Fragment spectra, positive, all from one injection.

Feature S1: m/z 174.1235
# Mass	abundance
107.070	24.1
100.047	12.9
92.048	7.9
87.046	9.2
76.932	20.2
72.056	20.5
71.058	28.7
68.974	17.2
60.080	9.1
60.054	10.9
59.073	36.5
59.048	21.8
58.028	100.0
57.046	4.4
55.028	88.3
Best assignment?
Ion C7H16N3O2+, likely [M+H]+ of C7H15N3O2; structure open. Retention time: 39 s.
Assigned peaks: 92.048 C6H6N+ | 60.080 C3H10N+ | 59.048 C3H7O+ | 58.028 C2H4NO+ | 57.046 C2H5N2+ | 55.028 C2H3N2+
Candidates for C7H15N3O2 [M+H]+, with the chance of each: butyl 2-(diaminomethylideneamino)acetate, CCCCOC(=O)CN=C(N)N, p=0.30 | tert-butyl 2-(diaminomethylideneamino)acetate, CC(C)(C)OC(=O)CN=C(N)N, p=0.29 | not listed, p=0.41

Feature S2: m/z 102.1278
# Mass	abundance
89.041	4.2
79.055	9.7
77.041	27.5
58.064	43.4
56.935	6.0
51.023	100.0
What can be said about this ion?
Composition C6H16N+; not identified further. A better scan would help confirm this. Retention time: 39 s.

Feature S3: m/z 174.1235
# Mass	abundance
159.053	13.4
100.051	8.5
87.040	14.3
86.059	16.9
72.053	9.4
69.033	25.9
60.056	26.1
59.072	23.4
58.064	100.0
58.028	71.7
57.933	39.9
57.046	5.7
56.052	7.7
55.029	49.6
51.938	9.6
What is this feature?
Ion C7H16N3O2+, likely [M+H]+ of C7H15N3O2; structure open. Retention time: 39 s.
Assigned peaks: 100.051 C3H6N3O+ | 86.059 C4H8NO+ | 69.033 C4H5O+ | 58.064 C3H8N+ | 58.028 C2H4NO+ | 57.046 C2H5N2+ | 55.029 C2H3N2+
Candidates for C7H15N3O2 [M+H]+, with the chance of each: butyl 2-(diaminomethylideneamino)acetate, CCCCOC(=O)CN=C(N)N, p=0.11 | not listed, p=0.89

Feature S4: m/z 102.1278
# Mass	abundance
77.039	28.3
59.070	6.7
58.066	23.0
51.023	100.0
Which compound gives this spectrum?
Ion C6H16N+, likely [M+H]+ of C6H15N; structure open. Retention time: 40 s.

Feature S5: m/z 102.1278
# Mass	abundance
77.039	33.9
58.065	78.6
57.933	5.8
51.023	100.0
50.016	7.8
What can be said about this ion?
Ion C6H16N+, likely [M+H]+ of C6H15N; structure open. Retention time: 41 s.

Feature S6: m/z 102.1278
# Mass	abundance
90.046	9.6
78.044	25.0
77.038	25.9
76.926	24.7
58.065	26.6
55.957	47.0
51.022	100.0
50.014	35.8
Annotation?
Composition C6H16N+; not identified further. A better scan would help confirm this. Retention time: 42 s.

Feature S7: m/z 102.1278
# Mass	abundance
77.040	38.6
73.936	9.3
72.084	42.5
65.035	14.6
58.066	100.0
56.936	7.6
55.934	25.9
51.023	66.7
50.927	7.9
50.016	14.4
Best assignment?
Composition C6H16N+; not identified further. A better scan would help confirm this. Retention time: 42 s.

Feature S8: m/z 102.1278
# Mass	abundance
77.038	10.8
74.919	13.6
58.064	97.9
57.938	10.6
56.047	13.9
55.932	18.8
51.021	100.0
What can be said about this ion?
Composition C6H16N+; not identified further. A better scan would help confirm this. Much of the strong signal is not assigned to this ion. Retention time: 43 s.

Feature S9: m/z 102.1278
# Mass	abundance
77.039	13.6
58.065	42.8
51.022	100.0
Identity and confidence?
Ion C6H16N+, likely [M+H]+ of C6H15N; structure open. Retention time: 43 s.

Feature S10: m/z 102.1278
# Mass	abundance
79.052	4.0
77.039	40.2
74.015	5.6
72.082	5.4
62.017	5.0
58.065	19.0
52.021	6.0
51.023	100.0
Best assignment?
Ion C6H16N+, likely [M+H]+ of C6H15N; structure open. Retention time: 46 s.

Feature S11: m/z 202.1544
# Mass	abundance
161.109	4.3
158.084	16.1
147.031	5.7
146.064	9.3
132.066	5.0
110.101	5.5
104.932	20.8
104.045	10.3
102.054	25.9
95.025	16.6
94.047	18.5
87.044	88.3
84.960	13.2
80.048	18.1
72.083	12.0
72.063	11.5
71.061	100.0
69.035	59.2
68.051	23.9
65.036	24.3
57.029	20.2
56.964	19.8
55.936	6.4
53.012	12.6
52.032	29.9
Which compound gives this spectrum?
By mass alone: 102.054 C4H8NO2+, 87.044 C4H7O2+, 71.061 C3H7N2+, 68.051 C4H6N+. Retention time: 46 s.

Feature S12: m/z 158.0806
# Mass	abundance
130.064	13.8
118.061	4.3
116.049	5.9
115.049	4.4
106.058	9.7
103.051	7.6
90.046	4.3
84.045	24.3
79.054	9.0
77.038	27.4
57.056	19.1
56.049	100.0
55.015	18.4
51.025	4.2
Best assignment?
Formula candidates: C7H12NO3+ (score 0.53, explains 49%). If right, neutral C7H11NO3, [M+H]+. Under C7H12NO3+: main product ions: 84.045 C4H6NO+, 79.054 C6H7+, 77.038 C6H5+, 56.049 C3H6N+. Retention time: 49 s.

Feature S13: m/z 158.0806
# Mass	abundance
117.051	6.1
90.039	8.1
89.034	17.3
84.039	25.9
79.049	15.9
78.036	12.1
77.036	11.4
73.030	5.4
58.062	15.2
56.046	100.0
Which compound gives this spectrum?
Best ion formula, uncertain: C7H12NO3+. Retention time: 50 s.

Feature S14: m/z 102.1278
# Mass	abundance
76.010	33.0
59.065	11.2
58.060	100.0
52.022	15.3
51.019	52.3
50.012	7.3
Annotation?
Best ion formula, uncertain: C6H16N+. A better scan would help confirm this. Much of the strong signal is not assigned to this ion. Retention time: 50 s.

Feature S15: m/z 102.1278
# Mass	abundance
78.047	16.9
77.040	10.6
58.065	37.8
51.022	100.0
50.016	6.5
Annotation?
Ion C6H16N+, likely [M+H]+ of C6H15N; structure open. Retention time: 50 s.

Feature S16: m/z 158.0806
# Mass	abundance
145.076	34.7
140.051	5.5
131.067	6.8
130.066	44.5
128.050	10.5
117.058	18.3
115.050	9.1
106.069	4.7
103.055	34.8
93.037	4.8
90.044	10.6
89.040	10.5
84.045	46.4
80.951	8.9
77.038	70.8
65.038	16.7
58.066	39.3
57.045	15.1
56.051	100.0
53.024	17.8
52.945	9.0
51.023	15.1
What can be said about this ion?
Formula candidates: C7H12NO3+ (score 0.50, explains 45%). If right, neutral C7H11NO3, [M+H]+. Under C7H12NO3+: fragment formulas: 84.045 C4H6NO+, 77.038 C6H5+, 65.038 C5H5+, 58.066 C3H8N+, 56.051 C3H6N+, 51.023 C4H3+. Retention time: 50 s.

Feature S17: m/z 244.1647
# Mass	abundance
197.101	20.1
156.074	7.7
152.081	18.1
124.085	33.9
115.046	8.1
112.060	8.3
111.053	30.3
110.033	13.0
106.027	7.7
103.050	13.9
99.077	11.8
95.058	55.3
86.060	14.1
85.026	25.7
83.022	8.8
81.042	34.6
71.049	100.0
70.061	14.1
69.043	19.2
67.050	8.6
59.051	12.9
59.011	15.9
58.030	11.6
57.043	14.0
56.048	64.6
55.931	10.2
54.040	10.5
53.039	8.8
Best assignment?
By mass alone: 86.060 C4H8NO+, 58.030 C2H4NO+, 53.039 C4H5+. Retention time: 51 s.

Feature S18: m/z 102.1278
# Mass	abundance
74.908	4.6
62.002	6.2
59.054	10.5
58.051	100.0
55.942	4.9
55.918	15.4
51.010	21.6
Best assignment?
Best ion formula, uncertain: C6H16N+. Much of the strong signal is not assigned to this ion. Retention time: 53 s.

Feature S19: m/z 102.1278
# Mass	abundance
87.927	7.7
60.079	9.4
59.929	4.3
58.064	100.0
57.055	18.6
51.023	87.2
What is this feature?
Ion C6H16N+, likely [M+H]+ of C6H15N; structure open. Retention time: 55 s.

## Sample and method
Species named by the depositors: Marine sponges, algae and tunicates
Study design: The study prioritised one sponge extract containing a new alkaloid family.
Sample: method: UPLC-QTOF MS/MS, Agilent 6545; extract: n-BuOH partition of EtOH extract; material: marine sponge n-BuOH extract
Project: Marine Specimens Lab
